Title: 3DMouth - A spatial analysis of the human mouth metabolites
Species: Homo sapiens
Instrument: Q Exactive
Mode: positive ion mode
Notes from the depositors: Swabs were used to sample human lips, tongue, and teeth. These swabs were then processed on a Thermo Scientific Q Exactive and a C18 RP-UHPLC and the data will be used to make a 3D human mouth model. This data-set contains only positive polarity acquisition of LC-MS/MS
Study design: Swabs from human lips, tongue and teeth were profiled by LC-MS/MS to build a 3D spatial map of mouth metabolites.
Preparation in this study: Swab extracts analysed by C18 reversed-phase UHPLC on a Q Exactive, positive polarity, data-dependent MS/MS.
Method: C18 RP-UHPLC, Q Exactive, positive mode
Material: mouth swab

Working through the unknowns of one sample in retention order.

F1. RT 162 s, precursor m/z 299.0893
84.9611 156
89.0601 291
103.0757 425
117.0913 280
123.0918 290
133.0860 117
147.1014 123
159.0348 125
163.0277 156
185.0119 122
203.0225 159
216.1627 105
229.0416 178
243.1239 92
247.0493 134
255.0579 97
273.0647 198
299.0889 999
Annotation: Best ion formula, uncertain: C12H20KO6+. This ion alone may not settle the call.

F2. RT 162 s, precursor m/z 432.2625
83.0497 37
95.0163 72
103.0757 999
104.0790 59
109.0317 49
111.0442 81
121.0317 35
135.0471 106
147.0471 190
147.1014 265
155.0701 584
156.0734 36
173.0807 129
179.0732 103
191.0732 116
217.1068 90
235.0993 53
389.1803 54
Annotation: Unassigned.

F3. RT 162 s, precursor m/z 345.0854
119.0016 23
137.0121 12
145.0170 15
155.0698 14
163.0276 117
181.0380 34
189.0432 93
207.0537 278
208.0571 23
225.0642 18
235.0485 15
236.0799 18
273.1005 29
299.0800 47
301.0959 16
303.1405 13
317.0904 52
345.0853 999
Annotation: Precursor loses CO to 317.0904, CH2O2 to 299.0800. Formula candidates: C12H17N4O6S+ 0.16; C14H18ClN2O6+ 0.10.

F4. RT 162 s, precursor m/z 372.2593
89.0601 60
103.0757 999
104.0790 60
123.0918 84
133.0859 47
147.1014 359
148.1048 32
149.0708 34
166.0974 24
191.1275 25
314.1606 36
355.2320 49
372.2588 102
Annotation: [M+NH4]+ of C16H34O8, probably COCCOCCOCCOCCOCCOCCOCCOC. Likely class: Organooxygen compounds. (p = 0.80).
Peaks:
- 89.0601 = C4H9O2+
- 103.0757 = C5H11O2+
- 147.1014 = C7H15O3+
- 355.2320 = C16H35O8+ (NH3 lost)
- 372.2588 = C16H38NO8+ (precursor)
Chance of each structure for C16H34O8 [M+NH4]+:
- 0.80 COCCOCCOCCOCCOCCOCCOCCOC
- 0.20 none of these

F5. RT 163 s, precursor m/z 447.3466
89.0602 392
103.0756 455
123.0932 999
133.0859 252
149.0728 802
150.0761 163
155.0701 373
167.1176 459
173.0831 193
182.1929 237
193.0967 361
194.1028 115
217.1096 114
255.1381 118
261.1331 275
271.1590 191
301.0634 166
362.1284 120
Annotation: Low-mass fragments fit 89.0602 C4H9O2+.

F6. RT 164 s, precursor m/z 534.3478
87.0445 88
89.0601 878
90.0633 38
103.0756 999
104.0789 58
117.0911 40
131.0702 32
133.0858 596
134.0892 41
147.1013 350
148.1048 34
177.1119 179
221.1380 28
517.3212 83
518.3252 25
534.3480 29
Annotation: [M+NH4]+ of C23H48O12, probably COCCOCCOCCOCCOCCOCCOCCOCCOCCOCCOCCO. Likely class: Organooxygen compounds. (p = 0.77).
Peaks:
- 87.0445 = C4H7O2+
- 89.0601 = C4H9O2+
- 103.0756 = C5H11O2+
- 117.0911 = C6H13O2+
- 147.1013 = C7H15O3+
- 177.1119 = C8H17O4+
- 517.3212 = C23H49O12+ (NH3 lost)
- 534.3480 = C23H52NO12+ (precursor)
Chance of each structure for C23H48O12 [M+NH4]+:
- 0.77 COCCOCCOCCOCCOCCOCCOCCOCCOCCOCCOCCO
- 0.23 none of these

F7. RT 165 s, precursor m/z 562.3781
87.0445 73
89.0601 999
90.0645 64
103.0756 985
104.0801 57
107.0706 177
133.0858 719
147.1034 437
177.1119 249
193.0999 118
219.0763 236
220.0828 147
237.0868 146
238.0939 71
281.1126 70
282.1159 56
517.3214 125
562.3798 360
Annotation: Best ion formula, uncertain: C25H56NO12+. (p = 0.70).
Peaks:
- 87.0445 = C4H7O2+
- 89.0601 = C4H9O2+
- 103.0756 = C5H11O2+
- 107.0706 = C4H11O3+
- 177.1119 = C8H17O4+
- 220.0828 = C8H14NO6+
- 238.0939 = C8H16NO7+
- 517.3214 = C23H49O12+ (C2H7N lost)
- 562.3798 = C25H56NO12+ (precursor)

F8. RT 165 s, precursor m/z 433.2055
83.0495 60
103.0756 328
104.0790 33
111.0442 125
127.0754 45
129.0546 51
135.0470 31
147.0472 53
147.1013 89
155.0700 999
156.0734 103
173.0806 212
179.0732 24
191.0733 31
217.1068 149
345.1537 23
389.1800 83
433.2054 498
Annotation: Likely formula C20H32O10 ([M+H]+, ion C20H33O10+). (p = 0.75).
Peaks:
- 83.0495 = C5H7O+
- 103.0756 = C5H11O2+
- 111.0442 = C6H7O2+
- 127.0754 = C7H11O2+
- 129.0546 = C6H9O3+
- 147.1013 = C7H15O3+
- 173.0806 = C8H13O4+
- 217.1068 = C10H17O5+
- 389.1800 = C18H29O9+ (C2H4O lost)
- 433.2054 = C20H33O10+ (precursor)
Chance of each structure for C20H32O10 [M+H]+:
- 0.48 1,4,7,14,17,20-hexaoxacyclohexacosane-8,13,21,26-tetrone, O=C1CCCCC(=O)OCCOCCOC(=O)CCCCC(=O)OCCOCCO1
- 0.52 none of these

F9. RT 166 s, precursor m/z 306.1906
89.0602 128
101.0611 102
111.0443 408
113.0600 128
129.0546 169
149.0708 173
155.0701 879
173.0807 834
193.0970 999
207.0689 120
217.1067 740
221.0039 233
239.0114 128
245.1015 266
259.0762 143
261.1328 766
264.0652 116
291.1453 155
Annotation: Best ion formula, uncertain: C14H28NO6+. A better scan would help confirm this. (p = 0.59).
Peaks:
- 89.0602 = C4H9O2+
- 101.0611 = C5H9O2+
- 111.0443 = C6H7O2+
- 113.0600 = C6H9O2+
- 129.0546 = C6H9O3+
- 173.0807 = C8H13O4+
- 217.1067 = C10H17O5+ (C4H11NO lost)
- 261.1328 = C12H21O6+ (C2H7N lost)

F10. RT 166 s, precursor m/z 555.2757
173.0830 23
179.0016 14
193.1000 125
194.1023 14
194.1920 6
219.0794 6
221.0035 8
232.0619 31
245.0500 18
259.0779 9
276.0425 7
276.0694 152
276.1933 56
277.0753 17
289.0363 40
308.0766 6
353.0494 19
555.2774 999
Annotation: Best ion formula, uncertain: C23H48KO12+. This ion alone may not settle the call. (p = 0.67).
Peaks:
- 193.1000 = C10H18KO+
- 245.0500 = C6H13O10+
- 555.2774 = C23H48KO12+ (precursor)

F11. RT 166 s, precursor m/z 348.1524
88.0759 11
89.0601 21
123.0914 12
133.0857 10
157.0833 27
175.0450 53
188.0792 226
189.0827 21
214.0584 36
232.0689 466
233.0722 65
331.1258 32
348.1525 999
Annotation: Formula candidates: C15H23N3NaO5+ 0.12.

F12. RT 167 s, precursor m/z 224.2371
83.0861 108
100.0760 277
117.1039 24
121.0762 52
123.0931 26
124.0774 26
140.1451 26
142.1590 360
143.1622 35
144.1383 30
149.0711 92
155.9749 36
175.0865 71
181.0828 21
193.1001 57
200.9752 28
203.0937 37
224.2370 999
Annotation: Likely formula C15H29N ([M+H]+, ion C15H30N+).

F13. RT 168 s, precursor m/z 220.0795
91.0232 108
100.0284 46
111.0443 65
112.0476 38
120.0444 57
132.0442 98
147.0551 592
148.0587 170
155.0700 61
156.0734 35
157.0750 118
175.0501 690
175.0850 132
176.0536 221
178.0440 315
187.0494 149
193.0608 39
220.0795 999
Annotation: The ion is C11H11N2O3+. What was isolated is the M+1 isotope of that ion. (p = 0.96)

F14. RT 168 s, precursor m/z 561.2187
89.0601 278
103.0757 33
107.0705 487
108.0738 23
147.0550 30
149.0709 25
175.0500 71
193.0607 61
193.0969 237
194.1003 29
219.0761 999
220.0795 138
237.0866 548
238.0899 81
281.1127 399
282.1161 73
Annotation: Low-mass fragments fit 107.0705 C4H11O3+, 89.0601 C4H9O2+.

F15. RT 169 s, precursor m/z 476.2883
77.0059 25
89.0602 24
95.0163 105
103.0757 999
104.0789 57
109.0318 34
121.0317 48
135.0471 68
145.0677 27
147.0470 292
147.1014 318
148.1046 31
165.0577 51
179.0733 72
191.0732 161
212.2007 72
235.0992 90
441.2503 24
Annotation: Best ion formula, uncertain: C20H46NO9S+. (p = 0.69).
Peaks:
- 95.0163 = C2H7O2S+
- 103.0757 = C5H11O2+
- 121.0317 = C4H9O2S+
- 135.0471 = C5H11O2S+
- 147.0470 = C6H11O2S+
- 147.1014 = C7H15O3+
- 165.0577 = C6H13O3S+
- 179.0733 = C7H15O3S+
- 191.0732 = C8H15O3S+
- 212.2007 = C13H26NO+
- 235.0992 = C10H19O4S+
